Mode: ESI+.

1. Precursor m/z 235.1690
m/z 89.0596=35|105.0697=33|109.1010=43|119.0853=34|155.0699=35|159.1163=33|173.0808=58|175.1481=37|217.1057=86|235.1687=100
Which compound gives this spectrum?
C15H23O2+; most likely C15H22O2 as [M+H]+. No structure assigned. (p = 0.91). Retention 9.6 min.
Peak formulas, by exact mass: m/z 235.1687 C15H23O2+ precursor; m/z 175.1481 C13H19+; m/z 159.1163 C12H15+; m/z 119.0853 C9H11+; m/z 109.1010 C8H13+; m/z 105.0697 C8H9+

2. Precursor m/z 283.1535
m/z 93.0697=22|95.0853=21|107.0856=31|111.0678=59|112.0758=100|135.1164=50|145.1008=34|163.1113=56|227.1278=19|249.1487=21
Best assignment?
Ion formula probably C15H23O5+. (p = 0.87). Retention 9.5 min.
Peak formulas, by exact mass: m/z 227.1278 C12H19O4+; m/z 163.1113 C11H15O+; m/z 145.1008 C11H13+; m/z 135.1164 C10H15+; m/z 107.0856 C8H11+; m/z 95.0853 C7H11+; m/z 93.0697 C7H9+
Ranked candidates for C15H22O5 [M+H]+: 0.25 artemisinin, CC1CCC2C(C)C(=O)OC3OC4(C)CCC1C32OO4; 0.04 COC(=O)C1CCC(C)C2C(OC(C)=O)CCC(=O)C12; 0.71 none of these

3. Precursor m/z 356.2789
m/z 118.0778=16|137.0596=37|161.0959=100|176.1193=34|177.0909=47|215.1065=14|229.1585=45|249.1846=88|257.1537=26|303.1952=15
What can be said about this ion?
Ion formula probably C20H38NO4+. (p = 0.87). Retention 9.5 min.
Peak formulas, by exact mass: m/z 177.0909 C11H13O2+; m/z 176.1193 C12H16O+•; m/z 161.0959 C11H13O+; m/z 137.0596 C8H9O2+; m/z 118.0778 C9H10+•

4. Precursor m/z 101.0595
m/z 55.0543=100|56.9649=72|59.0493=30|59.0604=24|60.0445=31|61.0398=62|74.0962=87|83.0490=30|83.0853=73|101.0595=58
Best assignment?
C5H9O2+; most likely C5H8O2 as [M+H]+. No structure assigned. Retention 9.4 min.

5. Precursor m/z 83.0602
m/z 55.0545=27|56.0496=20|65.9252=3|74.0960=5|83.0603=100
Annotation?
C4H7N2+; most likely C4H6N2 as [M+H]+. No structure assigned. Retention 9.4 min.

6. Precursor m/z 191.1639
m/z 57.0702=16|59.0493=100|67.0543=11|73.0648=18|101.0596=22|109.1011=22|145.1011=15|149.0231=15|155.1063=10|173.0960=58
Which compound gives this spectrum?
C10H23O3+; most likely C10H22O3 as [M+H]+. No structure assigned. A better scan would help confirm this. (p = 0.84). Retention 9.6 min.
Peak formulas, by exact mass: m/z 109.1011 C8H13+; m/z 101.0596 C5H9O2+; m/z 73.0648 C4H9O+; m/z 67.0543 C5H7+; m/z 59.0493 C3H7O+; m/z 57.0702 C4H9+
Ranked candidates for C10H22O3 [M+H]+: 0.07 3-(3-butoxypropoxy)propan-1-ol, CCCCOCCCOCCCO (in silico); 0.04 CC(C)OCCCCOCCCO (in silico); 0.89 none of these

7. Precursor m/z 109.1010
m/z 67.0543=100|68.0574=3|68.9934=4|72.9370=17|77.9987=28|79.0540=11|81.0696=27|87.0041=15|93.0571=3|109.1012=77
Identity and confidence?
Ion formula probably C8H13+. A better scan would help confirm this. (p = 0.86). Retention 9.5 min.
Peak formulas, by exact mass: m/z 109.1012 C8H13+ precursor; m/z 81.0696 C6H9+; m/z 79.0540 C6H7+; m/z 67.0543 C5H7+

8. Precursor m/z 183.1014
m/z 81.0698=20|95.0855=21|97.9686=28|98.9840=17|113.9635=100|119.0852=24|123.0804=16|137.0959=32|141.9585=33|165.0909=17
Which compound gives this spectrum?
Ion formula probably C10H15O3+. (p = 0.63). Retention 9.5 min.
Peak formulas, by exact mass: m/z 165.0909 C10H13O2+; m/z 137.0959 C9H13O+; m/z 123.0804 C8H11O+; m/z 119.0852 C9H11+; m/z 95.0855 C7H11+; m/z 81.0698 C6H9+

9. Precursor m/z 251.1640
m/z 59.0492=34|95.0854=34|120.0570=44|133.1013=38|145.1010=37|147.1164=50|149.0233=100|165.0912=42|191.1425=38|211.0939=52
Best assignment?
C15H23O3+; most likely C15H22O3 as [M+H]+. No structure assigned. (p = 0.92). Retention 9.4 min.
Peak formulas, by exact mass: m/z 191.1425 C13H19O+; m/z 165.0912 C10H13O2+; m/z 147.1164 C11H15+; m/z 145.1010 C11H13+; m/z 133.1013 C10H13+; m/z 120.0570 C8H8O+•; m/z 95.0854 C7H11+; m/z 59.0492 C3H7O+

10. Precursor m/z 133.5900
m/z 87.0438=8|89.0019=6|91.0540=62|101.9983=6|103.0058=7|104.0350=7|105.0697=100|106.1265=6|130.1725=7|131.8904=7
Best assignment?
Unassigned. Retention 9.6 min.

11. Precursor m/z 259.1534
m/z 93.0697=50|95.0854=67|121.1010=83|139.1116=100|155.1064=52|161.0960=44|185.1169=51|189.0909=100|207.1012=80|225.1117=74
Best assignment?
Ion formula probably C13H23O5+. (p = 0.65). Retention 9.6 min.
Peak formulas, by exact mass: m/z 225.1117 C12H17O4+; m/z 207.1012 C12H15O3+; m/z 189.0909 C12H13O2+; m/z 185.1169 C10H17O3+; m/z 161.0960 C11H13O+; m/z 155.1064 C9H15O2+; m/z 139.1116 C9H15O+; m/z 121.1010 C9H13+; m/z 95.0854 C7H11+; m/z 93.0697 C7H9+
Ranked candidates for C13H22O5 [M+H]+: 0.03 (5-acetyloxy-3,4,6-trimethyloxan-2-yl)methyl acetate, CC(=O)OCC1OC(C)C(OC(C)=O)C(C)C1C; 0.03 CCC1OC(C)C(C)C(OC(C)=O)C1OC(C)=O; 0.03 3-[(2S,3S,5R)-3-acetyloxy-5-ethyloxolan-2-yl]propyl acetate, CCC1CC(OC(C)=O)C(CCCOC(C)=O)O1; 0.03 (3-acetyloxy-4,5,6-trimethyloxan-2-yl)methyl acetate, CC(=O)OCC1OC(C)C(C)C(C)C1OC(C)=O; 0.88 none of these

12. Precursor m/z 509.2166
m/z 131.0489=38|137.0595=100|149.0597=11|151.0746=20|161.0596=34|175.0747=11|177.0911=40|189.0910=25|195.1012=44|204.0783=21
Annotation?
Ion formula probably C29H33O8+. (p = 0.84). Retention 9.5 min.
Peak formulas, by exact mass: m/z 204.0783 C12H12O3+•; m/z 195.1012 C11H15O3+; m/z 189.0910 C12H13O2+; m/z 177.0911 C11H13O2+; m/z 175.0747 C11H11O2+; m/z 161.0596 C10H9O2+; m/z 151.0746 C9H11O2+; m/z 149.0597 C9H9O2+; m/z 137.0595 C8H9O2+; m/z 131.0489 C9H7O+

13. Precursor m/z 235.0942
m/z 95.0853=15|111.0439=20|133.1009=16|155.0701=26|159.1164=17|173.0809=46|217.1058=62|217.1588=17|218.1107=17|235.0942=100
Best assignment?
C11H16NaO4+; most likely C11H16O4 as [M+Na]+. No structure assigned. This ion alone may not settle the call. (p = 0.72). Retention 9.4 min.
Peak formulas, by exact mass: m/z 235.0942 C11H16NaO4+ precursor; m/z 173.0809 C8H13O4+; m/z 155.0701 C8H11O3+; m/z 133.1009 C10H13+; m/z 111.0439 C6H7O2+; m/z 95.0853 C7H11+

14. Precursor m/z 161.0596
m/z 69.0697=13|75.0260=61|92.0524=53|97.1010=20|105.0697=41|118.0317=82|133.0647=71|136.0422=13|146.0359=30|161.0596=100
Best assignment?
Ion formula C10H9O2+; adduct and structure open. Retention 9.4 min.

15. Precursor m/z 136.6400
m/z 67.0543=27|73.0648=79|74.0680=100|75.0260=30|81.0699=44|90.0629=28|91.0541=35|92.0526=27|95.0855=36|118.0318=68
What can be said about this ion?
Unknown. Retention 9.6 min.

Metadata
Listed for the study as a whole: Bacteria, Fungi
Acquired on: Q Exactive Plus
Sample metadata: material: wood shavings extract; extract: 50% methanol soak; method: reverse phase LC-MS/MS, Q Exactive Plus
Dataset: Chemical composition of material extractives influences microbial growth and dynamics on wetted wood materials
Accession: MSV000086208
